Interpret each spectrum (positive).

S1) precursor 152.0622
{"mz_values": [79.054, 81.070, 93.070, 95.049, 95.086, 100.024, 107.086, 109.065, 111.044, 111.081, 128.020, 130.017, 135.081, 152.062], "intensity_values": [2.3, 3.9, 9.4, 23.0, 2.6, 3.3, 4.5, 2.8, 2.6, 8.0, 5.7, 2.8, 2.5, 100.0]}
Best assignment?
No confident formula. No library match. It comes off at 205 s.

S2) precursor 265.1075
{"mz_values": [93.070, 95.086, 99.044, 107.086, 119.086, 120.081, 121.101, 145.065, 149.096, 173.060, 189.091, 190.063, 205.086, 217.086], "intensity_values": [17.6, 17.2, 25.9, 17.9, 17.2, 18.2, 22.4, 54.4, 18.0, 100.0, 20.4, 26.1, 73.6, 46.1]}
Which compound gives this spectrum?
Mass differences fit C2H4O2 to 205.086. Ranked ion formulas (unconfirmed): C14H17O5+ (96% of fragment height). Under C14H17O5+: fragments: 217.086 C13H13O3+, 205.086 C12H13O3+, 189.091 C12H13O2+, 173.060 C11H9O2+, 149.096 C10H13O+, 145.065 C10H9O+, 121.101 C9H13+, 119.086 C9H11+, 107.086 C8H11+, 99.044 C5H7O2+, 95.086 C7H11+, 93.070 C7H9+. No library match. It comes off at 207 s.

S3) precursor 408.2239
{"mz_values": [83.086, 125.096, 143.071, 157.086, 175.097, 189.113, 199.097, 203.092, 213.112, 217.107, 227.128, 231.123, 245.138, 373.186], "intensity_values": [26.6, 35.9, 43.0, 22.5, 24.1, 24.0, 36.8, 23.4, 100.0, 31.9, 42.1, 33.0, 73.3, 52.3], "ann": ["C6H11+", "C8H13O+", "C7H11O3+", "C8H13O3+", "C8H15O4+", "C9H17O4+", "C10H15O4+", "C9H15O5+", "C11H17O4+", "C10H17O5+", "C12H19O4+", "C11H19O5+", "C12H21O5+", "C18H29O8+ (H2O + NH3 lost)"]}
Which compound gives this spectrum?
Ion formula probably C18H34NO9+. It comes off at 207 s.

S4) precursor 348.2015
{"mz_values": [97.065, 97.101, 107.086, 111.081, 125.060, 125.096, 143.071, 157.086, 171.102, 189.113, 277.143, 295.154, 313.165, 314.168], "intensity_values": [23.8, 32.0, 11.9, 28.9, 45.7, 49.3, 15.3, 71.9, 33.3, 52.3, 14.0, 52.0, 100.0, 20.2], "ann": ["C6H9O+", "C7H13+", "C8H11+", "C7H11O+", "C7H9O2+", "C8H13O+", "C7H11O3+", "C8H13O3+", "C9H15O3+", "C9H17O4+", "C16H21O4+ (H9NO3 lost)", "C16H23O5+ (2 H2O + NH3 lost)", "C16H25O6+ (H2O + NH3 lost)", ""]}
What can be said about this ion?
Ion formula probably C16H30NO7+. It comes off at 208 s.

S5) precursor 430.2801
{"mz_values": [81.070, 93.070, 95.049, 99.044, 107.086, 109.065, 123.081, 125.096, 127.076, 137.096, 165.091, 167.107, 183.102, 209.118], "intensity_values": [29.2, 28.8, 28.9, 100.0, 35.2, 51.9, 45.0, 32.0, 36.9, 31.2, 58.4, 27.6, 48.1, 33.7], "ann": ["C6H9+", "C7H9+", "C6H7O+", "C5H7O2+", "C8H11+", "C7H9O+", "C8H11O+", "C8H13O+", "C7H11O2+", "C9H13O+", "C10H13O2+", "C10H15O2+", "C10H15O3+", "C12H17O3+"]}
Identity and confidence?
The ion is C22H40NO7+. A better scan would help confirm this. It comes off at 208 s.

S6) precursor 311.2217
{"mz_values": [105.070, 107.086, 108.044, 109.101, 123.081, 125.096, 127.112, 155.107, 156.012, 156.077, 175.148, 189.128, 193.159, 211.170], "intensity_values": [44.5, 81.6, 49.5, 40.9, 40.6, 66.7, 64.0, 44.6, 83.5, 100.0, 52.3, 35.0, 89.9, 61.4], "ann": ["C8H9+", "C8H11+", "", "C8H13+", "C8H11O+", "C8H13O+", "C8H15O+", "C9H15O2+", "", "", "C13H19+", "", "C13H21O+", "C13H23O2+"]}
What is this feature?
The ion is C18H31O4+. It comes off at 209 s.

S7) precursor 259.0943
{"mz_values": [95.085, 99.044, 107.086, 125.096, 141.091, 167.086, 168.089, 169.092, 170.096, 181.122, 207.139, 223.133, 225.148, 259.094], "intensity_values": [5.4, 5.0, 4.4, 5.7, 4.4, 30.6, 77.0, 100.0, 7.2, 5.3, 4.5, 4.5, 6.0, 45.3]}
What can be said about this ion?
Ion formula probably C13H16NaO4+. Some main peaks are unassigned, so the spectrum may be mixed. It comes off at 210 s.

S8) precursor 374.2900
{"mz_values": [93.070, 99.044, 107.086, 109.065, 109.101, 123.081, 125.096, 127.112, 153.091, 155.107, 193.159, 211.170, 293.211, 311.222], "intensity_values": [50.4, 74.0, 75.0, 56.1, 51.2, 55.9, 100.0, 57.8, 54.0, 80.3, 81.9, 76.8, 75.0, 97.5], "ann": ["C7H9+", "C5H7O2+", "C8H11+", "C7H9O+", "C8H13+", "C8H11O+", "C8H13O+", "C8H15O+", "C9H13O2+", "C9H15O2+", "C13H21O+", "C13H23O2+", "C18H29O3+ (C2H11NO2 lost)", "C18H31O4+ (C2H9NO lost)"]}
What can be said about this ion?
Likely formula C20H36O5 ([M+NH4]+, ion C20H40NO5+). A better scan would help confirm this. It comes off at 211 s.

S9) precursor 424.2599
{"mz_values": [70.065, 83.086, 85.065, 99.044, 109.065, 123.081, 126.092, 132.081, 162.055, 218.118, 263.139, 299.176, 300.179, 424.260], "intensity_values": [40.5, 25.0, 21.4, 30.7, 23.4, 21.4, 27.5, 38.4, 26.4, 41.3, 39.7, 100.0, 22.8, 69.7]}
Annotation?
Ranked ion formulas (unconfirmed): C25H34N3O3+ (95% of fragment height). The first would be C25H33N3O3 as [M+H]+. Under C25H34N3O3+: fragments: 299.176 C18H23N2O2+, 263.139 C14H19N2O3+, 218.118 C13H16NO2+, 162.055 C9H8NO2+, 132.081 C9H10N+, 126.092 C7H12NO+, 123.081 C8H11O+, 109.065 C7H9O+, 99.044 C5H7O2+, 85.065 C5H9O+, 83.086 C6H11+, 70.065 C4H8N+. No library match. It comes off at 211 s.

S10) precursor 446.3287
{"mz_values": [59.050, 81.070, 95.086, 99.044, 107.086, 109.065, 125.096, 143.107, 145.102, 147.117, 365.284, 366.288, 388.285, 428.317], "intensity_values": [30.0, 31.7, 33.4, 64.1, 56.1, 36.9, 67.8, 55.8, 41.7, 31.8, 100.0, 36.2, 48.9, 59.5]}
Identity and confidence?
Low-mass fragments fit 147.117 C11H15+, 145.102 C11H13+, 143.107 C8H15O2+, 125.096 C8H13O+, 109.065 C7H9O+, 107.086 C8H11+, 99.044 C5H7O2+, 95.086 C7H11+, 81.070 C6H9+, 59.050 C3H7O+. No confident formula. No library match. It comes off at 212 s.

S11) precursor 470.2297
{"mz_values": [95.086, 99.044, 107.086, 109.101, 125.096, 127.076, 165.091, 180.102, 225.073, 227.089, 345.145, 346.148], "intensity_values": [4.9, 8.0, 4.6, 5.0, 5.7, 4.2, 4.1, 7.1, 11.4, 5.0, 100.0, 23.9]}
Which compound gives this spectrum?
Low-mass fragments fit 125.096 C8H13O+, 109.101 C8H13+, 99.044 C5H7O2+. No confident formula. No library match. It comes off at 212 s.

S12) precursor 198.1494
{"mz_values": [71.049, 81.070, 85.029, 86.060, 93.070, 95.086, 98.060, 100.076, 106.992, 121.102, 125.003, 135.117, 153.128, 198.149], "intensity_values": [23.7, 6.4, 47.2, 66.0, 6.1, 15.7, 11.4, 5.4, 5.4, 5.5, 5.5, 5.9, 6.7, 100.0], "ann": ["C4H7O+", "C6H9+", "C4H5O2+", "C4H8NO+", "C7H9+", "C7H11+", "C5H8NO+", "C5H10NO+ (C6H10O lost)", "", "C9H13+ (C2H7NO2 lost)", "", "C10H15+ (CH5NO2 lost)", "C10H17O+ (CH3NO lost)", "C11H20NO2+ (precursor)"]}
Which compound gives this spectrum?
Ion formula probably C11H20NO2+. It comes off at 213 s.

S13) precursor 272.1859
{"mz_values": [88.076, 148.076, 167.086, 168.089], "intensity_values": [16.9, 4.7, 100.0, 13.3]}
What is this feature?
Ion formula probably C14H26NO4+. Some main peaks are unassigned, so the spectrum may be mixed. It comes off at 213 s.

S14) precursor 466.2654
{"mz_values": [81.070, 95.086, 97.101, 123.081, 125.096, 139.076, 151.076, 171.102, 189.113, 227.128, 228.131, 245.139, 287.149, 413.217], "intensity_values": [26.4, 26.7, 46.0, 74.3, 66.4, 28.9, 64.0, 27.1, 46.0, 100.0, 28.4, 91.5, 32.2, 34.1], "ann": ["C6H9+", "C7H11+", "C7H13+", "C8H11O+", "C8H13O+", "C8H11O2+", "C9H11O2+", "C9H15O3+", "C9H17O4+", "C12H19O4+", "", "C12H21O5+", "C14H23O6+", "C21H33O8+ (2 H2O + NH3 lost)"]}
Best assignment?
Ion formula probably C21H40NO10+. It comes off at 214 s.

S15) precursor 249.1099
{"mz_values": [81.070, 95.086, 99.044, 107.086, 123.081, 133.102, 135.081, 145.101, 147.117, 167.071, 173.096, 191.071, 231.141, 249.110], "intensity_values": [10.1, 8.6, 11.0, 7.1, 8.1, 7.6, 12.4, 8.2, 7.8, 7.3, 7.2, 9.5, 19.5, 100.0], "ann": ["C6H9+", "C7H11+", "C5H7O2+", "C8H11+", "C8H11O+", "C10H13+", "C9H11O+", "C11H13+", "C11H15+", "C9H11O3+ (C3H7NaO lost)", "C12H13O+ (H5NaO3 lost)", "", "", "C12H18NaO4+ (precursor)"]}
Which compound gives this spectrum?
Likely formula C12H18O4 ([M+Na]+, ion C12H18NaO4+). A better scan would help confirm this. It comes off at 214 s.

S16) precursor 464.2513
{"mz_values": [93.070, 97.101, 111.081, 125.096, 139.076, 167.070, 171.102, 189.113, 227.128, 241.107, 245.139, 259.118, 411.202, 429.212], "intensity_values": [12.8, 26.1, 14.1, 38.8, 99.5, 67.6, 17.9, 31.9, 100.0, 20.1, 86.5, 14.0, 14.1, 29.9], "ann": ["C7H9+", "C7H13+", "C7H11O+", "C8H13O+", "C8H11O2+", "C9H11O3+", "C9H15O3+", "C9H17O4+", "C12H19O4+", "C12H17O5+", "C12H21O5+", "C12H19O6+", "C21H31O8+ (2 H2O + NH3 lost)", "C21H33O9+ (H2O + NH3 lost)"]}
Annotation?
Ion formula probably C21H38NO10+. It comes off at 214 s.

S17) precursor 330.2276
{"mz_values": [95.086, 121.101, 125.060, 127.112, 130.123, 163.112, 169.086, 181.123, 191.107, 209.118, 210.121, 277.180, 295.191, 296.194], "intensity_values": [11.2, 8.9, 13.2, 11.3, 16.4, 10.1, 11.3, 9.1, 10.9, 100.0, 13.1, 11.8, 44.7, 9.0], "ann": ["C7H11+", "C9H13+", "C7H9O2+", "C8H15O+", "", "C11H15O+", "C9H13O3+", "C11H17O2+", "", "", "", "C17H25O3+ (2 H2O + NH3 lost)", "C17H27O4+ (H2O + NH3 lost)", ""]}
Which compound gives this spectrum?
Likely formula C17H28O5 ([M+NH4]+, ion C17H32NO5+). It comes off at 215 s.

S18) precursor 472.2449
{"mz_values": [55.055, 69.070, 83.086, 126.092, 180.102, 269.129, 287.139, 288.142, 329.150, 330.134, 347.160, 348.164, 412.224, 472.245], "intensity_values": [21.2, 14.7, 23.5, 29.5, 38.7, 22.4, 100.0, 16.0, 34.0, 21.0, 75.6, 14.3, 16.9, 93.5], "ann": ["C4H7+", "C5H9+", "C6H11+", "C7H12NO+", "C10H14NO2+", "C16H17N2O2+", "C16H19N2O3+", "", "C18H21N2O4+", "C18H20NO5+", "C18H23N2O5+", "", "C23H30N3O4+ (C2H4O2 lost)", "C25H34N3O6+ (precursor)"]}
Identity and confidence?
Ion formula probably C25H34N3O6+. It comes off at 215 s.

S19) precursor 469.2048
{"mz_values": [93.070, 95.086, 97.101, 99.044, 107.086, 109.065, 109.101, 123.081, 125.097, 127.112, 141.066, 225.073, 345.145, 469.205], "intensity_values": [4.6, 5.4, 4.3, 5.0, 5.0, 4.3, 10.0, 4.3, 5.6, 16.9, 21.5, 16.1, 25.4, 100.0], "ann": ["C7H9+", "C7H11+", "C7H13+", "C5H7O2+", "C8H11+", "C7H9O+", "C8H13+", "C8H11O+", "C8H13O+", "C8H15O+", "", "C9H14NaO5+", "", "C21H34NaO10+ (precursor)"]}
What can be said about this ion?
Likely formula C21H34O10 ([M+Na]+, ion C21H34NaO10+). Another ion of the same compound would help confirm this. It comes off at 215 s.

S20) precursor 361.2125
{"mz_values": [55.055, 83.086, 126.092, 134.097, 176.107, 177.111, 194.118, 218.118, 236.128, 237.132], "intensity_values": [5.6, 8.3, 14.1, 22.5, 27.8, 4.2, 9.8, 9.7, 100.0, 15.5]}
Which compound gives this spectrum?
Ranked ion formulas (unconfirmed): C20H29N2O4+ (87% of fragment height). The first would be C20H28N2O4 as [M+H]+. Under C20H29N2O4+: fragments: 236.128 C13H18NO3+, 218.118 C13H16NO2+, 194.118 C11H16NO2+, 176.107 C11H14NO+, 134.097 C9H12N+, 126.092 C7H12NO+, 83.086 C6H11+, 55.055 C4H7+. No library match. It comes off at 216 s.

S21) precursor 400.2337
{"mz_values": [71.049, 72.081, 93.070, 95.086, 99.044, 109.065, 111.081, 123.081, 137.071, 165.091, 167.107, 183.102, 347.185, 365.196], "intensity_values": [33.6, 33.8, 37.9, 32.9, 100.0, 34.4, 33.3, 40.1, 49.4, 55.8, 31.6, 68.8, 34.4, 35.0], "ann": ["C4H7O+", "", "C7H9+", "C7H11+", "C5H7O2+", "C7H9O+", "C7H11O+", "C8H11O+", "", "C10H13O2+", "C10H15O2+", "C10H15O3+", "C20H27O5+ (2 H2O + NH3 lost)", "C20H29O6+ (H2O + NH3 lost)"]}
What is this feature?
Ion formula probably C20H34NO7+. It comes off at 216 s.

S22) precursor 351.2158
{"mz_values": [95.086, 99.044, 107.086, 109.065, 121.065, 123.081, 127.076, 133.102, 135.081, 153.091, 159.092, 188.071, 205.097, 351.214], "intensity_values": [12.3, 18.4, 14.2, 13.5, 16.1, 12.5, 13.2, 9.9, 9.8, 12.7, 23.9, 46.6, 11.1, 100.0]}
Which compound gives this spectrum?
Low-mass fragments fit 159.092 C10H11N2+, 153.091 C9H13O2+, 135.081 C9H11O+, 133.102 C10H13+, 127.076 C7H11O2+, 123.081 C8H11O+, 121.065 C8H9O+, 109.065 C7H9O+, 107.086 C8H11+, 99.044 C5H7O2+, 95.086 C7H11+. No confident formula. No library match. It comes off at 217 s.

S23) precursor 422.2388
{"mz_values": [83.086, 111.081, 125.096, 143.071, 157.086, 175.097, 189.113, 199.097, 213.112, 217.107, 227.128, 231.123, 245.138, 387.201], "intensity_values": [49.2, 28.8, 28.8, 34.8, 29.3, 36.7, 25.9, 17.5, 100.0, 53.8, 66.0, 56.5, 63.6, 57.6], "ann": ["C6H11+", "C7H11O+", "C8H13O+", "C7H11O3+", "C8H13O3+", "C8H15O4+", "C9H17O4+", "C10H15O4+", "C11H17O4+", "C10H17O5+", "C12H19O4+", "C11H19O5+", "C12H21O5+", "C19H31O8+ (H2O + NH3 lost)"]}
Identity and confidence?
Ion formula probably C19H36NO9+. It comes off at 217 s.

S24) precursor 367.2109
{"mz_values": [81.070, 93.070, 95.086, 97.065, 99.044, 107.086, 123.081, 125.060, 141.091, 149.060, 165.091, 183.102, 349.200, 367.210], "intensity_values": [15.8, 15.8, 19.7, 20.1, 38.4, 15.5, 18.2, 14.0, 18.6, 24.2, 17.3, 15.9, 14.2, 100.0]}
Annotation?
Mass differences fit H2O to 349.200. Ranked ion formulas (unconfirmed): C20H31O6+ (95% of fragment height). Under C20H31O6+: peaks explained: 183.102 C10H15O3+, 165.091 C10H13O2+, 149.060 C9H9O2+, 141.091 C8H13O2+, 125.060 C7H9O2+, 123.081 C8H11O+, 107.086 C8H11+, 99.044 C5H7O2+, 97.065 C6H9O+, 95.086 C7H11+, 93.070 C7H9+, 81.070 C6H9+. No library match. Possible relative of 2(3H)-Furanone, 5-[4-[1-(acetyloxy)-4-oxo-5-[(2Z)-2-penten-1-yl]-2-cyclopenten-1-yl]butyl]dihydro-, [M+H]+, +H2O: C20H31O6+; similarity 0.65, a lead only. It comes off at 218 s.

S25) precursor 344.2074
{"mz_values": [95.086, 99.044, 107.086, 109.101, 123.081, 125.096, 127.112, 153.091, 155.107, 163.112, 183.102, 249.185, 291.196, 327.181], "intensity_values": [41.7, 45.3, 53.6, 36.8, 56.9, 49.8, 36.6, 40.6, 44.9, 61.3, 100.0, 56.7, 40.2, 63.2], "ann": ["C7H11+", "C5H7O2+", "C8H11+", "C8H13+", "C8H11O+", "C8H13O+", "C8H15O+", "C9H13O2+", "C9H15O2+", "C11H15O+", "C10H15O3+", "C16H25O2+ (CH5NO4 lost)", "", "C17H27O6+ (NH3 lost)"]}
What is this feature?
Likely formula C17H26O6 ([M+NH4]+, ion C17H30NO6+). It comes off at 218 s.

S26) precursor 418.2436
{"mz_values": [71.049, 81.070, 83.049, 95.086, 99.044, 101.060, 107.086, 123.081, 167.107, 191.107, 209.118, 243.123, 383.206, 385.223], "intensity_values": [32.0, 17.4, 11.4, 9.9, 100.0, 10.2, 8.3, 20.3, 9.5, 9.2, 21.2, 12.3, 21.5, 9.3], "ann": ["C4H7O+", "C6H9+", "C5H7O+", "C7H11+", "C5H7O2+", "C5H9O2+", "C8H11+", "C8H11O+", "C10H15O2+", "C12H15O2+", "C12H17O3+", "C12H19O5+", "C20H31O7+ (H2O + NH3 lost)", ""]}
What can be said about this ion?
Likely formula C20H32O8 ([M+NH4]+, ion C20H36NO8+). It comes off at 219 s.

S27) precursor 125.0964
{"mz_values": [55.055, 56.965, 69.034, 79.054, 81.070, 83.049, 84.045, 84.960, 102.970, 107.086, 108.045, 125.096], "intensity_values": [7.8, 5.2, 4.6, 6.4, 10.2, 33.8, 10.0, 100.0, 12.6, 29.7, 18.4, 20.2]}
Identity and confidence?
Likely formula C8H12O ([M+H]+, ion C8H13O+). It comes off at 220 s.

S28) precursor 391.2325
{"mz_values": [55.055, 83.086, 97.101, 107.086, 111.081, 125.096, 149.024, 171.102, 175.097, 189.113, 227.128, 231.123, 245.139, 373.222], "intensity_values": [27.3, 58.5, 33.2, 18.2, 31.3, 49.0, 100.0, 17.7, 22.5, 21.6, 20.7, 18.1, 40.2, 33.7], "ann": ["C4H7+", "C6H11+", "C7H13+", "C8H11+", "C7H11O+", "C8H13O+", "C8H5O3+", "C9H15O3+", "C8H15O4+", "C9H17O4+", "C12H19O4+", "C11H19O5+", "C12H21O5+", "C19H33O7+ (H2O lost)"]}
Which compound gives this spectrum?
Ion formula probably C19H35O8+. It comes off at 221 s.

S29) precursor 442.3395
{"mz_values": [59.050, 93.070, 95.049, 95.086, 99.044, 107.086, 117.091, 123.081, 125.096, 143.107, 153.091, 165.091, 175.133, 183.102], "intensity_values": [100.0, 6.8, 6.8, 6.0, 15.7, 6.1, 28.6, 6.5, 8.1, 5.8, 6.3, 6.6, 8.7, 8.3], "ann": ["C3H7O+", "C7H9+", "C6H7O+", "C7H11+", "C5H7O2+", "C8H11+", "C6H13O2+", "C8H11O+", "C8H13O+", "C8H15O2+", "C9H13O2+", "C10H13O2+", "C9H19O3+", "C10H15O3+"]}
Which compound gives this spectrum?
Tentatively PPG (7), CC(O)COC(C)COC(C)COC(C)COC(C)COC(C)COC(C)CO (C21H44O8, [M+NH4]+). Class: Organooxygen compounds. It comes off at 222 s.
Chance of each structure for C21H44O8 [M+NH4]+: PPG (7), CC(O)COC(C)COC(C)COC(C)COC(C)COC(C)COC(C)CO, p=69%; CC(O)COCC(C)OCC(C)OCC(C)OCC(C)OCC(C)OCC(C)O, p=5%; not listed, p=26%

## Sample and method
Organism or sample type: Homo sapiens
Mass spectrometer: Q Exactive
Study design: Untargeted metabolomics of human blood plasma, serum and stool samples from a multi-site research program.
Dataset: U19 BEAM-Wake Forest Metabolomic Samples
